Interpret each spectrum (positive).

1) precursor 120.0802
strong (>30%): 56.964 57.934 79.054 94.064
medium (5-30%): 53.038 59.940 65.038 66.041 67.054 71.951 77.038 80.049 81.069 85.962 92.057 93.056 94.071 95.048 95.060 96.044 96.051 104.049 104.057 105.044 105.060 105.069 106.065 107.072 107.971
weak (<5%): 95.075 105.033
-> Ion formula probably C8H10N+. Some main peaks are unassigned, so the spectrum may be mixed. Elutes at 5.2 min.

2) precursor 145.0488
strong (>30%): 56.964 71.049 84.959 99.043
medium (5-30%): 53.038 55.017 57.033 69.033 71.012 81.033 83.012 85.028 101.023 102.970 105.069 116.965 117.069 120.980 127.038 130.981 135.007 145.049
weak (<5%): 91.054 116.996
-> Peaks explained: 99.043 C5H7O2+, 83.012 C4H3O2+, 71.049 C4H7O+, 57.033 C3H5O+, 55.017 C3H3O+, 53.038 C4H5+. The ion is C6H9O4+. Elutes at 5.3 min.

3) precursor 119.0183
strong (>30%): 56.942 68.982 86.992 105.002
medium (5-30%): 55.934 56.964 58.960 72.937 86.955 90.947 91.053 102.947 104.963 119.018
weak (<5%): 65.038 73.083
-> Likely magnesium adduct ion: MgC2H7O4+. Elutes at 5.3 min.

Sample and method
Source: Homo sapiens
Acquired on: Orbitrap Fusion Lumos
Run details: extract: cold ethanol protein precipitation; material: plasma (NIST RM 8231 suite); group: suite 2 material B; method: C18 HSS T3, positive mode
Title: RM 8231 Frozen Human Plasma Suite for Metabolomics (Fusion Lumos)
